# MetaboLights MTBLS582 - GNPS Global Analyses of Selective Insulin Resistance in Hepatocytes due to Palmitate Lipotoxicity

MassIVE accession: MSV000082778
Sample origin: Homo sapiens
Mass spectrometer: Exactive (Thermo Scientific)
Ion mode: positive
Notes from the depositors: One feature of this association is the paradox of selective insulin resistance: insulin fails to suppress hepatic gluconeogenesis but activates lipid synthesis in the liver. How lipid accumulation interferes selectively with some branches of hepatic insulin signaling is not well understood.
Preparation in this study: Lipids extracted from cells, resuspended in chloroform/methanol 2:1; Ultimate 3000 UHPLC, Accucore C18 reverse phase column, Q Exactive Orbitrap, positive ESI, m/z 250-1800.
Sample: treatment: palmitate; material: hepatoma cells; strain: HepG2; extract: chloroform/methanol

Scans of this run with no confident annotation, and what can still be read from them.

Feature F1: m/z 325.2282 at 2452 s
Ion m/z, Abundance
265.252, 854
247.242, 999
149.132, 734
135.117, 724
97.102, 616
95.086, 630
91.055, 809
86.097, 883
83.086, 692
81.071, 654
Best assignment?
The ion is C21H29N2O+.
Peak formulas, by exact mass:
  81.071 C6H9+
  83.086 C6H11+
  86.097 C5H12N+
  91.055 C7H7+
  95.086 C7H11+
  97.102 C7H13+
  135.117 C10H15+ (loss of C11H14N2O)
  149.132 C11H17+ (loss of C10H12N2O)

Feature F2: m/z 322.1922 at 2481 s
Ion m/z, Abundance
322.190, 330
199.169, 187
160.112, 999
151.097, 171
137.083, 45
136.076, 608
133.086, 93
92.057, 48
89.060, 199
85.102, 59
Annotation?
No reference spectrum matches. No confident formula. Small ions: 160.112 C11H14N+, 89.060 C4H9O2+, 85.102 C6H13+. Often a marker: 89.060 (polyethylene glycol unit); isomers are possible.

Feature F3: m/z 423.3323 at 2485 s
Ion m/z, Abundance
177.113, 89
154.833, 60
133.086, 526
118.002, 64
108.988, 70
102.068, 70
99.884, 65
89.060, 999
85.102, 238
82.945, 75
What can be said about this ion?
[M+H]+ of C22H46O7; a weak lead is CCCCCCCCCCOCCOCCOCCOCCOCCOCCO or something close to it. Class: Organooxygen compounds.
Possible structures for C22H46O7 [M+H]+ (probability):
  CCCCCCCCCCOCCOCCOCCOCCOCCOCCO, p=0.37
  other, p=0.63
Peak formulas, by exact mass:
  85.102 C6H13+
  89.060 C4H9O2+
  133.086 C6H13O3+
  177.113 C8H17O4+

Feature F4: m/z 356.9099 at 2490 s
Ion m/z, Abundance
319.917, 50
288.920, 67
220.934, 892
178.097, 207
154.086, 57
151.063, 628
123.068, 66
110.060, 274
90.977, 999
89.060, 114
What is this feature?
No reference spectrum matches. No confident formula. Small ions: 110.060 C6H8NO+, 89.060 C4H9O2+.

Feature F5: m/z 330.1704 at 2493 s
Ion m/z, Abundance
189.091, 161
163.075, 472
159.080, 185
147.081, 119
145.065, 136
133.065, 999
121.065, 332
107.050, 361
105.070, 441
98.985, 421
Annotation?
[M+NH4]+ of C19H20O4; a weak lead is c1cc(OCC2CO2)ccc1Cc1ccc(OCC2CO2)cc1 or something close to it. Class: Benzene and substituted derivatives.
Possible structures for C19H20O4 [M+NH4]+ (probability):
  c1cc(OCC2CO2)ccc1Cc1ccc(OCC2CO2)cc1, p=0.18
  c1ccc(OCC2CO2)c(Cc2ccccc2OCC2CO2)c1, p=0.12
  c1ccc(OCC2CO2)c(Cc2ccc(OCC3CO3)cc2)c1, p=0.07
  other, p=0.63
Peak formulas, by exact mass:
  105.070 C8H9+
  107.050 C7H7O+
  121.065 C8H9O+
  133.065 C9H9O+ (loss of C10H15NO3)
  145.065 C10H9O+ (loss of C9H15NO3)
  147.081 C10H11O+ (loss of C9H13NO3)
  159.080 C11H11O+ (loss of C8H13NO3)
  163.075 C10H11O2+ (loss of C9H13NO2)
  189.091 C12H13O2+ (loss of C7H11NO2)

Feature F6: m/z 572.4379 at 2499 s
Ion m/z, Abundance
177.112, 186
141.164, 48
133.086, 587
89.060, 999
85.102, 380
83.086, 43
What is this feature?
[M+NH4]+ of C28H58O10; a weak lead is CCCCCCCCCCOCCOCCOCCOCCOCCOCCOCCOCCOCCO or something close to it. Class: Organooxygen compounds.
Possible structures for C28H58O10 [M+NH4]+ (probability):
  CCCCCCCCCCOCCOCCOCCOCCOCCOCCOCCOCCOCCO, p=0.32
  CC(C)CCCCCCCOCCOCCOCCOCCOCCOCCOCCOCCOCCO, p=0.04
  other, p=0.64
Peak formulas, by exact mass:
  83.086 C6H11+
  85.102 C6H13+
  89.060 C4H9O2+
  133.086 C6H13O3+
  141.164 C10H21+
  177.112 C8H17O4+

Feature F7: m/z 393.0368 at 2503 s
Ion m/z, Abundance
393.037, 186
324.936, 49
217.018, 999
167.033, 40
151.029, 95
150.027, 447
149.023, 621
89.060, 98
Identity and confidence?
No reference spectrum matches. Candidate ion formulas, none certain: C17H14FN2O4S2+ (score 0.08, explains 74%). Small ions: 89.060 C4H9O2+.

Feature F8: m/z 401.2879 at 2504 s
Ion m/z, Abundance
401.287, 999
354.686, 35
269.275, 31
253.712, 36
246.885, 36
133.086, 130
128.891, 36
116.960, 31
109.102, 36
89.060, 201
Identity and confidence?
[M+Na]+ of C20H42O6; a weak lead is 2-[2-[2-[2-(2-decoxyethoxy)ethoxy]ethoxy]ethoxy]ethanol, CCCCCCCCCCOCCOCCOCCOCCOCCO or something close to it. Class: Organooxygen compounds. This ion alone may not settle the call.
Peak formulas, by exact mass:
  89.060 C4H9O2+
  109.102 C8H13+
  133.086 C6H13O3+
  401.287 C20H42NaO6+ precursor
